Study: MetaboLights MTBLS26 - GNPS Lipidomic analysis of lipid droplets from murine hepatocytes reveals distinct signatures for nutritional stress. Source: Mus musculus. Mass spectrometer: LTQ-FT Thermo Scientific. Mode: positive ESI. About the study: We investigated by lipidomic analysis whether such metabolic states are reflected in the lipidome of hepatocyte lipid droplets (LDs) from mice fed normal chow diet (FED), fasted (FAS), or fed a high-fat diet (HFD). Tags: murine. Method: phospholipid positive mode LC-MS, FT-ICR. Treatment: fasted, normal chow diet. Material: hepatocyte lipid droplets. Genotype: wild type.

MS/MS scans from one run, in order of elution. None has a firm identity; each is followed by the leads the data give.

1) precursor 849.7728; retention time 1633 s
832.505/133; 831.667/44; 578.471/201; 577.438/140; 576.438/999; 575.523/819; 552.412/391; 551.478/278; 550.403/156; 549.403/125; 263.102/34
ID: Tentative composition C53H102NO6+. What was isolated is the M+1 isotope of that ion.

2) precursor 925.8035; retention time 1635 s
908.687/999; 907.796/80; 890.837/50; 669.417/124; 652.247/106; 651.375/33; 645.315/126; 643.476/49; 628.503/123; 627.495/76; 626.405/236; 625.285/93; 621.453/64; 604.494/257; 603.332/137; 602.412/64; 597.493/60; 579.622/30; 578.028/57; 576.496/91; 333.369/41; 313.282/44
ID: Tentative composition C59H106NO6+. What was isolated is the M+1 isotope of that ion.

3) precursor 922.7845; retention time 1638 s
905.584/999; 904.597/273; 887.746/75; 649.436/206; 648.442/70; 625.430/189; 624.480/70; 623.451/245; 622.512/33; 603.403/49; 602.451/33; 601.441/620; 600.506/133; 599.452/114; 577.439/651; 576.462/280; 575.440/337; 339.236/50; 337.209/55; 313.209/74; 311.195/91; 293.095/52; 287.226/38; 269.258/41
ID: Tentative composition C59H104NO6+.
Peaks:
887.746 C59H99O5+ (H2O + NH3 lost)
601.441 C37H61O6+
576.462 C35H62NO5+

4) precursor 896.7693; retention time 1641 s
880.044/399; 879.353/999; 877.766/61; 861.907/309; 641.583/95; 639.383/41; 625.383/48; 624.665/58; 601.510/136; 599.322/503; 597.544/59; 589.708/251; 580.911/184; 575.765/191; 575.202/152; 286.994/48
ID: Tentative composition C57H102NO6+. Some main peaks are unassigned, so the spectrum may be mixed.

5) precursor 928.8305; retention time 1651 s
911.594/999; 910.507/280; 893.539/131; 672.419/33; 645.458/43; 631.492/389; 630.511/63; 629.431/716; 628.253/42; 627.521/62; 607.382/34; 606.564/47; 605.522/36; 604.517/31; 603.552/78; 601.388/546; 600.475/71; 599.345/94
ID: Tentative composition C59H110NO6+. Some main peaks are unassigned, so the spectrum may be mixed.

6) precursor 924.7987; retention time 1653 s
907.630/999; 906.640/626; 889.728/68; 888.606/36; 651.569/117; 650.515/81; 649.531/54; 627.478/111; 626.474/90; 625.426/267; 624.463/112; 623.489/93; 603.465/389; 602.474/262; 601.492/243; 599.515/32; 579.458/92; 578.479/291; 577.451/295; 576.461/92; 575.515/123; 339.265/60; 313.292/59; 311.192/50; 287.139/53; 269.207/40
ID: Tentative composition C59H106NO6+. Some main peaks are unassigned, so the spectrum may be mixed.

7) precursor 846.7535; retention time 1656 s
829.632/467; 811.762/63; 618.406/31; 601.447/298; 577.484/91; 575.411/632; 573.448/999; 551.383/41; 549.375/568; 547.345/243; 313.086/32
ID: Tentative composition C53H100NO6+. A better scan would help confirm this. Some main peaks are unassigned, so the spectrum may be mixed.

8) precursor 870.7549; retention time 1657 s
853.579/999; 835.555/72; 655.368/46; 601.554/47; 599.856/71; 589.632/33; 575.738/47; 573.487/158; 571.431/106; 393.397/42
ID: Tentative composition C55H100NO6+. Some main peaks are unassigned, so the spectrum may be mixed.

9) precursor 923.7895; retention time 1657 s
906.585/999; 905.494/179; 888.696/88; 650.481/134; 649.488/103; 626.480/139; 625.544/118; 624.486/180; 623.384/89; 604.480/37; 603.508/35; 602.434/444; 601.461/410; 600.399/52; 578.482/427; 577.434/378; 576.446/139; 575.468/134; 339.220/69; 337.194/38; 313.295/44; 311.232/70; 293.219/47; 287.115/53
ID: Tentative composition C59H104NO6+. What was isolated is the M+1 isotope of that ion.

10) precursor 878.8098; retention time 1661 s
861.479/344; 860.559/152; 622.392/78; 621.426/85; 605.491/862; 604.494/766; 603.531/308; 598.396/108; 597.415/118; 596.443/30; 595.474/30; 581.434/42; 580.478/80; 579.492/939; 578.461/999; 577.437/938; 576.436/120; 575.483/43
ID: Tentative composition C55H108NO6+. A better scan would help confirm this. Some main peaks are unassigned, so the spectrum may be mixed.

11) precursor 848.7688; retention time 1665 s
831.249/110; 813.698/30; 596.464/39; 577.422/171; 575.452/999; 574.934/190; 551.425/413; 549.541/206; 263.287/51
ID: Tentative composition C53H102NO6+. A better scan would help confirm this. Some main peaks are unassigned, so the spectrum may be mixed.

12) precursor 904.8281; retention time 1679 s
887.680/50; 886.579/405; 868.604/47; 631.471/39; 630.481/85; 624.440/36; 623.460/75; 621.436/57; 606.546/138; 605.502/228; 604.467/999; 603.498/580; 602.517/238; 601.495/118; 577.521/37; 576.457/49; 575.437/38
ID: Tentative composition C57H110NO6+. Some main peaks are unassigned, so the spectrum may be mixed.

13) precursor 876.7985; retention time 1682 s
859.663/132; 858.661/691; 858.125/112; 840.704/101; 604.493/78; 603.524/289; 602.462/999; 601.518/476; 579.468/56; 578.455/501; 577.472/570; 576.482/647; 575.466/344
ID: Tentative composition C55H106NO6+. A better scan would help confirm this. Some main peaks are unassigned, so the spectrum may be mixed.

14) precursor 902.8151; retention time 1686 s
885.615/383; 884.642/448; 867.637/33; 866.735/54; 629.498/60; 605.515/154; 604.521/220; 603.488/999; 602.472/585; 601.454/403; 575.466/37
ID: Tentative composition C57H108NO6+. Some main peaks are unassigned, so the spectrum may be mixed.

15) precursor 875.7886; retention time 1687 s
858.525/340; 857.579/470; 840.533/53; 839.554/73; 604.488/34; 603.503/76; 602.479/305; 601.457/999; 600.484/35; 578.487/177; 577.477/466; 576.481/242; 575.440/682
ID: Tentative composition C55H104NO6+. What was isolated is the M+1 isotope of that ion.

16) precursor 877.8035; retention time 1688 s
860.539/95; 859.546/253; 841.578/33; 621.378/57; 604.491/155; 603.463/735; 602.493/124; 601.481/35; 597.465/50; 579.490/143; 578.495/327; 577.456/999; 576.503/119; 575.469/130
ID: Tentative composition C55H106NO6+. What was isolated is the M+1 isotope of that ion.
